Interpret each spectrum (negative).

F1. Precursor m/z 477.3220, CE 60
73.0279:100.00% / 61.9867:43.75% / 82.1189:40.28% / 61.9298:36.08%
Best ion formula, uncertain: C28H45O6-. Much of the strong signal is not assigned to this ion. tR 289 s.

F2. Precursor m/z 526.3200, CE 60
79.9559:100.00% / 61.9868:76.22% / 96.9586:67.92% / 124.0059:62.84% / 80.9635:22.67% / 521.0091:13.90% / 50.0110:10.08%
Best ion formula, uncertain: C28H48NO6S-. tR 289 s.

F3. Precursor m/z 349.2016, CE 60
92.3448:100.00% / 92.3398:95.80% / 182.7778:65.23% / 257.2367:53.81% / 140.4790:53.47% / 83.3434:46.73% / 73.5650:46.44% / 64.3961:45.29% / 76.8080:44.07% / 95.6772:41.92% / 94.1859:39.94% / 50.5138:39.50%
Best ion formula, uncertain: C20H29O5-. A better scan would help confirm this. Much of the strong signal is not assigned to this ion. tR 289 s.

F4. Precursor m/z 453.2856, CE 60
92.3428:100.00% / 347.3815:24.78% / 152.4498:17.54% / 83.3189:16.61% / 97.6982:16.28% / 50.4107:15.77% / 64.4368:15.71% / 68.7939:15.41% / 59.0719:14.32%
Best ion formula, uncertain: C25H41O7-. A better scan would help confirm this. Much of the strong signal is not assigned to this ion. tR 291 s.

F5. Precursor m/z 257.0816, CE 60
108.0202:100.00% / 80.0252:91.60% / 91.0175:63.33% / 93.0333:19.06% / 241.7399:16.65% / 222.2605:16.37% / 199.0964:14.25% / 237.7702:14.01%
Best ion formula, uncertain: C15H13O4-. Much of the strong signal is not assigned to this ion. tR 291 s.

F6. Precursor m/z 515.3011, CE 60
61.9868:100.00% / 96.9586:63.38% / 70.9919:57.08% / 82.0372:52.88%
Best ion formula, uncertain: C30H43O7-. A better scan would help confirm this. Much of the strong signal is not assigned to this ion. tR 291 s.

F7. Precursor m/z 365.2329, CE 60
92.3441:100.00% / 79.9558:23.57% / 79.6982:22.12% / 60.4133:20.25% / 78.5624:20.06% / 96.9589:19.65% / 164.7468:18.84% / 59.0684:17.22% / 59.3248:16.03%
Best ion formula, uncertain: C21H33O5-. Much of the strong signal is not assigned to this ion. tR 293 s.

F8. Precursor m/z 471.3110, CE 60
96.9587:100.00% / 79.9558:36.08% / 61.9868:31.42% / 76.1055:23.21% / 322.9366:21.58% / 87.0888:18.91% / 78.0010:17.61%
Best ion formula, uncertain: C29H43O5-. Another ion of the same compound would help confirm this. Much of the strong signal is not assigned to this ion. tR 296 s.

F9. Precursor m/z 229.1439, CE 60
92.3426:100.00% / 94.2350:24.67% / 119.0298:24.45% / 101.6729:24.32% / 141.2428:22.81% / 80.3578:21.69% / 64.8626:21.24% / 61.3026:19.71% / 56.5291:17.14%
Best ion formula, uncertain: C12H21O4-. A better scan would help confirm this. Much of the strong signal is not assigned to this ion. tR 297 s.

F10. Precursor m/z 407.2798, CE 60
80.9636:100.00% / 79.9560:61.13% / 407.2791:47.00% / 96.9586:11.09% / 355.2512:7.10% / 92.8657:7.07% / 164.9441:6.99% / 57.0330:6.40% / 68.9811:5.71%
Best ion formula, uncertain: C24H39O5-. A better scan would help confirm this. Much of the strong signal is not assigned to this ion. tR 297 s.

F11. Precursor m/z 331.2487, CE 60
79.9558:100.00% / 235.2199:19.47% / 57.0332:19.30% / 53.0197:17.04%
The ion is C18H35O5-. A better scan would help confirm this. Much of the strong signal is not assigned to this ion. tR 298 s.

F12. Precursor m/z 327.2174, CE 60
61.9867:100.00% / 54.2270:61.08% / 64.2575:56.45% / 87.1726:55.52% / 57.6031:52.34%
Best ion formula, uncertain: C18H31O5-. A better scan would help confirm this. Much of the strong signal is not assigned to this ion. tR 298 s.

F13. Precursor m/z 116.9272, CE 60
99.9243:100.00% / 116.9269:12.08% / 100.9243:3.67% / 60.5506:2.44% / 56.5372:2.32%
Likely inorganic or metal-containing ion. A better scan would help confirm this. Confidence 0.78. tR 298 s.

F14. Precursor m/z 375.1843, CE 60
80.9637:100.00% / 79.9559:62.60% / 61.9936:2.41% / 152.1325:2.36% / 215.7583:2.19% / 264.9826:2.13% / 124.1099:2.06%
Best ion formula, uncertain: C18H31O6S-. A better scan would help confirm this. Much of the strong signal is not assigned to this ion. tR 299 s.

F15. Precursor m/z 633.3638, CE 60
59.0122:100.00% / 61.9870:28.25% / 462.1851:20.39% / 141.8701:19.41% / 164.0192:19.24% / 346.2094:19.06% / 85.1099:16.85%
Best ion formula, uncertain: C35H53O10-. A better scan would help confirm this. Much of the strong signal is not assigned to this ion. tR 300 s.

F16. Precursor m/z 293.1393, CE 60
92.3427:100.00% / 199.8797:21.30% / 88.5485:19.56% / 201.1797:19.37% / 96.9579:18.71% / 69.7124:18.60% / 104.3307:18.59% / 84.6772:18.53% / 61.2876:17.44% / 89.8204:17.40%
Best ion formula, uncertain: C16H21O5-. Much of the strong signal is not assigned to this ion. tR 300 s.

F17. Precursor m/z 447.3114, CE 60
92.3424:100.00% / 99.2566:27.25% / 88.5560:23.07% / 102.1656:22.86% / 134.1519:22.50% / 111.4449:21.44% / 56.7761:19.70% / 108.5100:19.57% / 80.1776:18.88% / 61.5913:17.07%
Best ion formula, uncertain: C27H43O5-. Another ion of the same compound would help confirm this. Much of the strong signal is not assigned to this ion. tR 302 s.

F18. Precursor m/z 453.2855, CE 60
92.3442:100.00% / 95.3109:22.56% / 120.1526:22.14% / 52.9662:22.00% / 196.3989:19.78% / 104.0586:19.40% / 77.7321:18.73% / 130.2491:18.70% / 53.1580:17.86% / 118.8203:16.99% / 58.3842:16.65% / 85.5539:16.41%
Best ion formula, uncertain: C25H41O7-. Much of the strong signal is not assigned to this ion. tR 304 s.

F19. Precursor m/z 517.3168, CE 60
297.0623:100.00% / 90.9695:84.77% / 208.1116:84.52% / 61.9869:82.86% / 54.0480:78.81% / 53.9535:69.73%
Best ion formula, uncertain: C30H45O7-. A better scan would help confirm this. Much of the strong signal is not assigned to this ion. tR 304 s.

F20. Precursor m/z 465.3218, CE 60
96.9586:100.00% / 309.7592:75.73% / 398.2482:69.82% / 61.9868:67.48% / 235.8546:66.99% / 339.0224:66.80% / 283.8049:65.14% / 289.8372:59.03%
Best ion formula, uncertain: C27H45O6-. Much of the strong signal is not assigned to this ion. tR 306 s.

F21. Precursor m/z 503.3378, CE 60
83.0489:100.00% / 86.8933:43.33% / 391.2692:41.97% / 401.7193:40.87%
Best ion formula, uncertain: C30H47O6-. Much of the strong signal is not assigned to this ion. tR 306 s.

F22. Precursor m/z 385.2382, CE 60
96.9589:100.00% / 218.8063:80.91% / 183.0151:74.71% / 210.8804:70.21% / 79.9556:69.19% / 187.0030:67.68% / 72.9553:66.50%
Best ion formula, uncertain: C24H33O4-. Much of the strong signal is not assigned to this ion. tR 307 s.

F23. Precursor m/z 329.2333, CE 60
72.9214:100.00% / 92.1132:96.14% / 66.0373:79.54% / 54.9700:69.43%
Best ion formula, uncertain: C18H33O5-. Much of the strong signal is not assigned to this ion. tR 311 s.

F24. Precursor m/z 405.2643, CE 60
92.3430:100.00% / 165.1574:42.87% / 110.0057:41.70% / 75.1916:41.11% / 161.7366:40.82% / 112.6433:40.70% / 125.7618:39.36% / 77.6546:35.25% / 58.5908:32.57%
Best ion formula, uncertain: C24H37O5-. A better scan would help confirm this. Much of the strong signal is not assigned to this ion. tR 311 s.

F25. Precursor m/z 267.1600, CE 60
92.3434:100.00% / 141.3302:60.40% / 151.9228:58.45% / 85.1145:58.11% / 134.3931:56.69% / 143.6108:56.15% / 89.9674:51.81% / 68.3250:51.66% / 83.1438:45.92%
Best ion formula, uncertain: C15H23O4-. Much of the strong signal is not assigned to this ion. tR 311 s.

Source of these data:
Organism or sample type: Rattus norvegicus
Instrument: Thermo Q Exactive Orbitrap
Dose: 0.315 g/kg body weight
Material: feces
Time: 2 weeks
Treatment: Rhododendron molle extract
Health: CCl4-induced liver fibrosis
Run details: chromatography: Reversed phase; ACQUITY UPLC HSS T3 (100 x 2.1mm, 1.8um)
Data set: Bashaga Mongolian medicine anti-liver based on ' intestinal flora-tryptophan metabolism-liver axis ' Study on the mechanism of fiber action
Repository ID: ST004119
